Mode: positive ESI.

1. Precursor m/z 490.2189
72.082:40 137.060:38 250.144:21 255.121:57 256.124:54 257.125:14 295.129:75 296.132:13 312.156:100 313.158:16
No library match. No confident formula. Eluted at 6.0 min.

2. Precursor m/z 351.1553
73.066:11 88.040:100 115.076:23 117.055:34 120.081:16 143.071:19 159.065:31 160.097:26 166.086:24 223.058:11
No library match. Formula candidates: C17H23N2O6+ 0.31. By mass alone: 120.081 C8H10N+, 117.055 C5H9O3+, 115.076 C6H11O2+, 88.040 C3H6NO2+, 73.066 C4H9O+. Possible markers: 120.081 (phenylalanine immonium). Eluted at 5.9 min.

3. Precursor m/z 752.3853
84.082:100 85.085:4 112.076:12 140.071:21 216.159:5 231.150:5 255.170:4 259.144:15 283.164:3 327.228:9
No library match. No confident formula. By mass alone: 140.071 C7H10NO2+, 112.076 C6H10NO+, 84.082 C5H10N+. Possible markers: 84.082 (lysine or pipecolate immonium). Eluted at 5.7 min.

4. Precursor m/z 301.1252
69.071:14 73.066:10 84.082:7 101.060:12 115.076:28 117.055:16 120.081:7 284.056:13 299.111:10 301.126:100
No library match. No confident formula. By mass alone: 117.055 C5H9O3+, 115.076 C6H11O2+, 101.060 C5H9O2+, 84.082 C5H10N+. Possible markers: 84.082 (lysine or pipecolate immonium). Eluted at 5.7 min.

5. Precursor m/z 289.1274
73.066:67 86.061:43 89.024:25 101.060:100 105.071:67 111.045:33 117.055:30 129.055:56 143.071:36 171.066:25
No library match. No confident formula. By mass alone: 129.055 C6H9O3+, 117.055 C5H9O3+, 111.045 C6H7O2+, 105.071 C8H9+, 101.060 C5H9O2+, 89.024 C3H5O3+, 86.061 C4H8NO+, 73.066 C4H9O+. Eluted at 5.8 min.

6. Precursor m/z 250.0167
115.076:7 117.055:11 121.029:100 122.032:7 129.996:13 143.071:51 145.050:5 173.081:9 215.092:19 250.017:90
Likely formula C11H7NO4S ([M+H]+, ion C11H8NO4S+). Eluted at 5.8 min.
Peak assignments: 121.029 C7H5O2+; 129.996 C4H4NO2S+; 250.017 precursor

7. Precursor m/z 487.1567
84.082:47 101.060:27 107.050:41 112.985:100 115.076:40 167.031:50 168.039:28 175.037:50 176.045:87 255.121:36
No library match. No confident formula. By mass alone: 115.076 C6H11O2+, 107.050 C7H7O+, 101.060 C5H9O2+, 84.082 C5H10N+. Possible markers: 84.082 (lysine or pipecolate immonium). Eluted at 5.8 min.

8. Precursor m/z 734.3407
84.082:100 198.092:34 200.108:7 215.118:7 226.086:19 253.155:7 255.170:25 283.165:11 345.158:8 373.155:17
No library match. No confident formula. By mass alone: 84.082 C5H10N+. Possible markers: 84.082 (lysine or pipecolate immonium). Eluted at 5.9 min.

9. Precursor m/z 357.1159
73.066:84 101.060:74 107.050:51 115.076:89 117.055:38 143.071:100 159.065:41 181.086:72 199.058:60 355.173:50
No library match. No confident formula. By mass alone: 117.055 C5H9O3+, 115.076 C6H11O2+, 107.050 C7H7O+, 101.060 C5H9O2+. Eluted at 6.0 min.

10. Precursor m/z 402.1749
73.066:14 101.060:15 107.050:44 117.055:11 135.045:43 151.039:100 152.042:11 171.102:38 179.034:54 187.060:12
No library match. Formula candidates: C18H28NO9+ 0.75. Assuming C18H28NO9+: peaks explained: 187.060 C8H11O5+, 179.034 C9H7O4+, 171.102 C9H15O3+, 151.039 C8H7O3+, 135.045 C8H7O2+, 117.055 C5H9O3+, 107.050 C7H7O+, 101.060 C5H9O2+, 73.066 C4H9O+. Eluted at 5.7 min.

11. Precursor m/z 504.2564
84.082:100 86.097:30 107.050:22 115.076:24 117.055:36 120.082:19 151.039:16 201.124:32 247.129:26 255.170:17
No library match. No confident formula. By mass alone: 120.082 C8H10N+, 117.055 C5H9O3+, 115.076 C6H11O2+, 107.050 C7H7O+, 86.097 C5H12N+, 84.082 C5H10N+. Possible markers: 120.082 (phenylalanine immonium), 86.097 (leucine or isoleucine immonium), 84.082 (lysine or pipecolate immonium). Eluted at 5.8 min.

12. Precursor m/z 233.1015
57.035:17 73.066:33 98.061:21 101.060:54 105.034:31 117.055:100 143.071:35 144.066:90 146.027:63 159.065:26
Tentative composition C10H17O6+. Eluted at 5.8 min.
Peak assignments: 57.035 C3H5O+; 73.066 C4H9O+; 101.060 C5H9O2+; 105.034 C7H5O+; 117.055 C5H9O3+; 159.065 C7H11O4+ (C3H6O2 lost)

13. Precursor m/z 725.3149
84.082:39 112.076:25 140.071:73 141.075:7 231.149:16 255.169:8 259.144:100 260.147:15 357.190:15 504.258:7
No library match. No confident formula. By mass alone: 140.071 C7H10NO2+, 112.076 C6H10NO+, 84.082 C5H10N+. Possible markers: 84.082 (lysine or pipecolate immonium). Eluted at 5.9 min.

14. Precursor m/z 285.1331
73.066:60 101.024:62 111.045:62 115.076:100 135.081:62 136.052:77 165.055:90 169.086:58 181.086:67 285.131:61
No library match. No confident formula. By mass alone: 135.081 C9H11O+, 115.076 C6H11O2+, 111.045 C6H7O2+, 101.024 C4H5O3+. Eluted at 5.8 min.

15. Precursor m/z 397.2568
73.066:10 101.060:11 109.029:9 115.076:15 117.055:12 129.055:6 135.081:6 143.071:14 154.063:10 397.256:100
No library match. No confident formula. By mass alone: 135.081 C9H11O+, 129.055 C6H9O3+, 117.055 C5H9O3+, 115.076 C6H11O2+, 109.029 C6H5O2+, 101.060 C5H9O2+. Eluted at 6.0 min.

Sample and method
Species: Fusarium fujikuroi
Mass spectrometer: Q Exactive
Treatment: unconditioned medium control
Medium: high-nitrogen ICI medium (60 mM NH4NO3)
Material: culture extract
Dataset: Fusarium
Accession: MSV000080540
